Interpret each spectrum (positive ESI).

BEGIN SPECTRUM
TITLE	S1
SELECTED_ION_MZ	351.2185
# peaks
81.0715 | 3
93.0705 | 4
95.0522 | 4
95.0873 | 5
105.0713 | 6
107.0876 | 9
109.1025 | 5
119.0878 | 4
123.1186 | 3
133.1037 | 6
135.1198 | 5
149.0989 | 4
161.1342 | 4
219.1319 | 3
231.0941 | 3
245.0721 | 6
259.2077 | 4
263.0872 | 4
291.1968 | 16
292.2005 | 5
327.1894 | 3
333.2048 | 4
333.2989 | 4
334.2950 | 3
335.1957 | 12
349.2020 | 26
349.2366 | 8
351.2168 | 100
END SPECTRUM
Neutral losses: C2H4O2 to 291.1968. Fragment formulas: 291.1968 C18H27O3+, 105.0713 C8H9+. Tentative composition C20H31O5+. RT = 5.5 min

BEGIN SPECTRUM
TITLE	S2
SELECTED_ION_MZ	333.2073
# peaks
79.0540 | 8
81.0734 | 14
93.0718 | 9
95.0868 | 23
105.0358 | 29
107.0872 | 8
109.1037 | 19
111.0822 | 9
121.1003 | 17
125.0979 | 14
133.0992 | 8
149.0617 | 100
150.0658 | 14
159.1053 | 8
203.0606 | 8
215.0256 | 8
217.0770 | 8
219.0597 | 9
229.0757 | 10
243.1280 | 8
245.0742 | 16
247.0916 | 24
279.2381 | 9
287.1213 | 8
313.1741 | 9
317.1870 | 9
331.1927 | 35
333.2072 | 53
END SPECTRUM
Main product ions: 149.0617 C9H9O2+, 125.0979 C8H13O+, 121.1003 C9H13+, 95.0868 C7H11+. Tentative composition C20H29O4+. RT = 5.5 min

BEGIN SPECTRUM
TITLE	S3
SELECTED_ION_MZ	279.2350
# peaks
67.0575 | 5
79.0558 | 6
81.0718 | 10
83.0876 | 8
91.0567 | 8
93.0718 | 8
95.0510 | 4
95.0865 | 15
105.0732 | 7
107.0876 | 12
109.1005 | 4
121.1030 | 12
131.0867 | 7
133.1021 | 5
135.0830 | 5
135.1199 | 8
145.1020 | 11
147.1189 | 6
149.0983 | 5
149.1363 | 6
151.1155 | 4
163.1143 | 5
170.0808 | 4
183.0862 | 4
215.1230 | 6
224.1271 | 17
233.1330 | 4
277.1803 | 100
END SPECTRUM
Composition C18H31O2+; not identified further. This scan alone may not settle the call. Some main peaks are unassigned, so the spectrum may be mixed. RT = 5.4 min

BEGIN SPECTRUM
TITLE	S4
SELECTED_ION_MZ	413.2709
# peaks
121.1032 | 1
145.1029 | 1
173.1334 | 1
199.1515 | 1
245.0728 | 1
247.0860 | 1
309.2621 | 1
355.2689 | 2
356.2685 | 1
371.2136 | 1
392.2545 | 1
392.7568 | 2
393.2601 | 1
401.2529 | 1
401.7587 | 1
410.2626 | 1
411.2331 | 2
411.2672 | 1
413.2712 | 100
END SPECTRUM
Tentative composition C24H38NaO4+. This scan alone may not settle the call. RT = 5.6 min

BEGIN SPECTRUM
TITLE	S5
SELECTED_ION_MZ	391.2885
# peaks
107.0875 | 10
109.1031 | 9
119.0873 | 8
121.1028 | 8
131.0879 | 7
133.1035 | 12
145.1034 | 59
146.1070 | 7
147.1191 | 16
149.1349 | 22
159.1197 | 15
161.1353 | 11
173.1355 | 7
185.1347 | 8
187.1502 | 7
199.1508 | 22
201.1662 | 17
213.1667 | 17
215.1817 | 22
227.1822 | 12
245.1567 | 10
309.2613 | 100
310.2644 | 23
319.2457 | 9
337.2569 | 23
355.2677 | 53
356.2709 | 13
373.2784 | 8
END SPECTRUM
Neutral losses: 2 H2O to 355.2677, 3 H2O to 337.2569. C24H39O4+; most likely C24H38O4 as [M+H]+. No structure assigned. Likely class: Steroids and steroid derivatives. This scan alone may not settle the call. RT = 5.6 min.
Ranked candidates for C24H38O4 [M+H]+: Apocholic acid, CC(CCC(=O)O)C1CCC2=C3CCC4CC(O)CCC4(C)C3CC(O)C21C 30% | CC(CCC(=O)O)C1CCC2C3CCC4CCCCC4(C)C3C(=O)C(O)C12C 7% | 3beta-Hydroxy-11-oxo-5beta-cholan-24-oic Acid, CC(CCC(=O)O)C1CCC2C3CCC4CC(O)CCC4(C)C3C(=O)CC12C 5% | 3a,7k-chenodeoxy-cholic-acid, CC(CCC(=O)O)C1CCC2C3C(=O)CC4CC(O)CCC4(C)C3CCC12C 4% | other 54%

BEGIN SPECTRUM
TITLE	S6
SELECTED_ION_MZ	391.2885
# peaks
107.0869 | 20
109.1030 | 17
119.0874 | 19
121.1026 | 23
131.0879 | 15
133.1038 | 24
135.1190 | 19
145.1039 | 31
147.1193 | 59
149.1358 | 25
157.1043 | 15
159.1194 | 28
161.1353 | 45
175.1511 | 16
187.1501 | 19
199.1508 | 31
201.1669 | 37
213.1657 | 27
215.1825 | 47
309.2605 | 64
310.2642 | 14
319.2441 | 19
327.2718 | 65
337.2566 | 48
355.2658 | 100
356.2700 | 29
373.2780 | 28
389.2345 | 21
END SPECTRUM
Neutral losses: H2O to 373.2780, 2 H2O to 355.2658, 3 H2O to 337.2566, CH2O2 + H2O to 327.2718. Peaks explained: 373.2780 C24H37O3+, 355.2658 C24H35O2+, 337.2566 C24H33O+, 327.2718 C23H35O+, 309.2605 C23H33+, 213.1657 C16H21+. C24H39O4+; most likely C24H38O4 as [M+H]+. No structure assigned. RT = 5.4 min

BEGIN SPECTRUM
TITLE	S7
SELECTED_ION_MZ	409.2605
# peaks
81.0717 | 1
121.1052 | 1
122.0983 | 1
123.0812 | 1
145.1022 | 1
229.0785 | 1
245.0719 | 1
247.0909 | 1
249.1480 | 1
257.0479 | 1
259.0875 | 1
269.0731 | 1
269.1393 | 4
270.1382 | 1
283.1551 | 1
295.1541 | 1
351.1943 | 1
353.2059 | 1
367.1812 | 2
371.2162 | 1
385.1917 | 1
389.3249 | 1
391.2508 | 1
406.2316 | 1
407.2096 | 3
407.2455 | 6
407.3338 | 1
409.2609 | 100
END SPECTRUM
Neutral losses: H2O to 391.2508. Small ions: 122.0983 C8H12N+, 81.0717 C6H9+. RT = 5.5 min

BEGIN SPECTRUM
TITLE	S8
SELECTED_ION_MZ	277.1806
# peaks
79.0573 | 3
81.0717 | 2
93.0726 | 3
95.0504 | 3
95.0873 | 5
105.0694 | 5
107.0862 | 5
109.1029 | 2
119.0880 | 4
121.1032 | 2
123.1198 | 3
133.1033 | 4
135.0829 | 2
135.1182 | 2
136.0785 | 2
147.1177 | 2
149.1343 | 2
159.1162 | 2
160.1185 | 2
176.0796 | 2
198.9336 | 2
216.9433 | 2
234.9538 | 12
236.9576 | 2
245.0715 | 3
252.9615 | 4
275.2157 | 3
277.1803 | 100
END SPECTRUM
Fragments: 107.0862 C8H11+, 105.0694 C8H9+, 95.0873 C7H11+. Tentative composition C17H25O3+. RT = 5.3 min

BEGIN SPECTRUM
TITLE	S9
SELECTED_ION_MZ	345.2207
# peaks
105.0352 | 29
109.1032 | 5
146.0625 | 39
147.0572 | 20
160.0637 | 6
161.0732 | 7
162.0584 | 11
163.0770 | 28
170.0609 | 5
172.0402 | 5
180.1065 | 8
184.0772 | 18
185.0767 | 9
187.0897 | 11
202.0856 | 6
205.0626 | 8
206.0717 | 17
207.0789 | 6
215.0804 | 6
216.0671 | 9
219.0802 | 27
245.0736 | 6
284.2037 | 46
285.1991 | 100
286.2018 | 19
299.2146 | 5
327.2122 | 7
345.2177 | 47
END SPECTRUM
Neutral losses: C2H4O2 to 285.1991. Tentative composition C20H29N2O3+. This scan alone may not settle the call. RT = 5.3 min

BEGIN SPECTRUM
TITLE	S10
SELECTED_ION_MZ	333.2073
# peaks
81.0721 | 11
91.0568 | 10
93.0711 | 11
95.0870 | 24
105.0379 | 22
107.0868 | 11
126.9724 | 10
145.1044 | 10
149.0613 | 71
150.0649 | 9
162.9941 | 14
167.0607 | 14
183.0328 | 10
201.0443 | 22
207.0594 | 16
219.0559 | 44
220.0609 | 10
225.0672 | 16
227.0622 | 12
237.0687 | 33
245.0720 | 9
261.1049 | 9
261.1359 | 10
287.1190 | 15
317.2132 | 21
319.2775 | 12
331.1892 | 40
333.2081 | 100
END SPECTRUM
Tentative composition C20H29O4+. This scan alone may not settle the call. RT = 5.4 min

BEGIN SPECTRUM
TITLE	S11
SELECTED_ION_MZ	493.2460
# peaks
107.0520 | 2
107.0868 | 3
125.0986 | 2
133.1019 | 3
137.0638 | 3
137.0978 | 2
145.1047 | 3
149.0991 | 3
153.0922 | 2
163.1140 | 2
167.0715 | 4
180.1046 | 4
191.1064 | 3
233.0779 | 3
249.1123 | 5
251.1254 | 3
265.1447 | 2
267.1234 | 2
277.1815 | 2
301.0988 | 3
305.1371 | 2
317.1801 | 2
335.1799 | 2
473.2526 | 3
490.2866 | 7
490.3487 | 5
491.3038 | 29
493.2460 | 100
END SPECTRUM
Small ions: 137.0978 C9H13O+, 107.0868 C8H11+. RT = 5.3 min

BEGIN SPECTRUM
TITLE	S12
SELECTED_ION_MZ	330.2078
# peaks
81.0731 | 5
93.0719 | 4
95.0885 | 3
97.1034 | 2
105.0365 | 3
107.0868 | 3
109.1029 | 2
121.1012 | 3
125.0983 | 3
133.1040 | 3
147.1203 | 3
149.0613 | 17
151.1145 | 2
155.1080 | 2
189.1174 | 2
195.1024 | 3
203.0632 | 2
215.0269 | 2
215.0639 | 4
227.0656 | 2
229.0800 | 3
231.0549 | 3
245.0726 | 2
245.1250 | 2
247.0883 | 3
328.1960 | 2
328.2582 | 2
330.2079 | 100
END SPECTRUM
Assigned ions: 195.1024 C11H15O3+, 149.0613 C9H9O2+, 107.0868 C8H11+. Composition C20H28NO3+; not identified further. RT = 5.6 min

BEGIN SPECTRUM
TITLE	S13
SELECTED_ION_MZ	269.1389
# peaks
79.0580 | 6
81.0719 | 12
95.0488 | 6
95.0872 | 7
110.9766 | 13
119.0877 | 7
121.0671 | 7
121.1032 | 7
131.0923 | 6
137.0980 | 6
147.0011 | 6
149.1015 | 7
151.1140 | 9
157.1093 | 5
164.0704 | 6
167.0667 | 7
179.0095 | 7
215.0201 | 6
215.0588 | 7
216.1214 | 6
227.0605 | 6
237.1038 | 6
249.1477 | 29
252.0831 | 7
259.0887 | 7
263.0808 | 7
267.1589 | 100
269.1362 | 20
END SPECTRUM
Tentative composition C14H21O5+. This scan alone may not settle the call. Some main peaks are unassigned, so the spectrum may be mixed. RT = 5.3 min

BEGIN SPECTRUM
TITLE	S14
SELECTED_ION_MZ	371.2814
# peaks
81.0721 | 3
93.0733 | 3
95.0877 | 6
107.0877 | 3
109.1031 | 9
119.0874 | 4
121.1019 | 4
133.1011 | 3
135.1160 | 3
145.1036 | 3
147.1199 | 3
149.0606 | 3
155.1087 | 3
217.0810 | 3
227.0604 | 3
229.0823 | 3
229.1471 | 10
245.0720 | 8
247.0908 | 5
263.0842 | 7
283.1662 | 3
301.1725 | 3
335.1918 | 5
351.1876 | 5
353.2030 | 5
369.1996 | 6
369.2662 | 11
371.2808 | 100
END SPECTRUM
Small ions: 155.1087 C9H15O2+, 121.1019 C9H13+, 109.1031 C8H13+. RT = 5.6 min

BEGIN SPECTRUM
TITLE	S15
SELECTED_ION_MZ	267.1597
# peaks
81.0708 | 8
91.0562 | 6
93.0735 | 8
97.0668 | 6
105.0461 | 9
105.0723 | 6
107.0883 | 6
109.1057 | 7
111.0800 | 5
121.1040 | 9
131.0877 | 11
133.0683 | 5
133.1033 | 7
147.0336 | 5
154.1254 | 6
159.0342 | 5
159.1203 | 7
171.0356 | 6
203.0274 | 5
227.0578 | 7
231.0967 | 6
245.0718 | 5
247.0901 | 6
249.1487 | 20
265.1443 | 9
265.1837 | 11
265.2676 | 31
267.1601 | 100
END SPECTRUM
Neutral losses: H2O to 249.1487. Fragments: 249.1487 C15H21O3+, 111.0800 C7H11O+, 97.0668 C6H9O+, 91.0562 C7H7+, 81.0708 C6H9+. Tentative composition C15H23O4+. RT = 5.5 min

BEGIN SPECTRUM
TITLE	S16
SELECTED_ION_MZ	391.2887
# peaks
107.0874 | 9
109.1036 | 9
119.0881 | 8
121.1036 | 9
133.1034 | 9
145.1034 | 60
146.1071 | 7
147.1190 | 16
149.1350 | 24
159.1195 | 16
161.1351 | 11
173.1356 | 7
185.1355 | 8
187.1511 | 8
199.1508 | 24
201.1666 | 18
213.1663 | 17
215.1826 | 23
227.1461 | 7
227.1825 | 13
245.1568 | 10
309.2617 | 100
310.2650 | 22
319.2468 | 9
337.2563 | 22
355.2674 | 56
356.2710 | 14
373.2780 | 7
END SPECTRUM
Neutral losses: 2 H2O to 355.2674, 3 H2O to 337.2563. Composition C24H39O4+; not identified further. This scan alone may not settle the call. Some main peaks are unassigned, so the spectrum may be mixed. RT = 5.6 min

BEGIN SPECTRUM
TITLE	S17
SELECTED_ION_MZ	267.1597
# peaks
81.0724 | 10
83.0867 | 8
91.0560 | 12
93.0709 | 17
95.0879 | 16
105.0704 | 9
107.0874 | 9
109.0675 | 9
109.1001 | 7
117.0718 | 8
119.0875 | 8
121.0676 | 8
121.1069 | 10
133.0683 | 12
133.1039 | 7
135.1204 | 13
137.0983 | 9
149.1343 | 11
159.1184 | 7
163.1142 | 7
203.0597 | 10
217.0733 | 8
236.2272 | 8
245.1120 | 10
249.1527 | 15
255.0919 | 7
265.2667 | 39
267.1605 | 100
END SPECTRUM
Main product ions: 149.1343 C11H17+, 93.0709 C7H9+, 91.0560 C7H7+. Tentative composition C15H23O4+. RT = 5.5 min

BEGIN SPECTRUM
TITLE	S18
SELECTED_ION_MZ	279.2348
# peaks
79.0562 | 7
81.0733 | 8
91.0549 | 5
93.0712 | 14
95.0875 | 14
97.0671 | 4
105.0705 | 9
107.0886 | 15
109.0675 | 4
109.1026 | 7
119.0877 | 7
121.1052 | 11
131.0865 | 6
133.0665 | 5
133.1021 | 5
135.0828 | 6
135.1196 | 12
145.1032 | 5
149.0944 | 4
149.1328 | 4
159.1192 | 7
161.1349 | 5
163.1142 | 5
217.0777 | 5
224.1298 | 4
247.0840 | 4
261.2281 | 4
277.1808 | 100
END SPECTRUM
Composition C18H31O2+; not identified further. This scan alone may not settle the call. Some main peaks are unassigned, so the spectrum may be mixed. RT = 5.5 min

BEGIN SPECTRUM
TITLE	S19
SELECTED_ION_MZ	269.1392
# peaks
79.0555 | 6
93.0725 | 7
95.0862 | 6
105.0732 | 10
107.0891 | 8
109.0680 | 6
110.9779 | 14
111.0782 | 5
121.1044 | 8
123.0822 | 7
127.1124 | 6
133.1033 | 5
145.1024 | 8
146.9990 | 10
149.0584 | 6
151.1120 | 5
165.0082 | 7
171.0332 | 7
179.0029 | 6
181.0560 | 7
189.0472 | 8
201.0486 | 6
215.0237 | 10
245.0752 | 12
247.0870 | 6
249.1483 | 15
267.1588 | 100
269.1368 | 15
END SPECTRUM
Tentative composition C14H21O5+. This scan alone may not settle the call. Some main peaks are unassigned, so the spectrum may be mixed. RT = 5.3 min

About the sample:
Source: Homo sapiens
Acquired on: impact
Preparation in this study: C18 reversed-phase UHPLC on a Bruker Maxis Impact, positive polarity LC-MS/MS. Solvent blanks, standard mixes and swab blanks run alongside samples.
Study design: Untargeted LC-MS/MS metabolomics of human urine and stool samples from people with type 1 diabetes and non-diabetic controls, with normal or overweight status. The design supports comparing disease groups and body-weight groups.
Material: Urine
Method: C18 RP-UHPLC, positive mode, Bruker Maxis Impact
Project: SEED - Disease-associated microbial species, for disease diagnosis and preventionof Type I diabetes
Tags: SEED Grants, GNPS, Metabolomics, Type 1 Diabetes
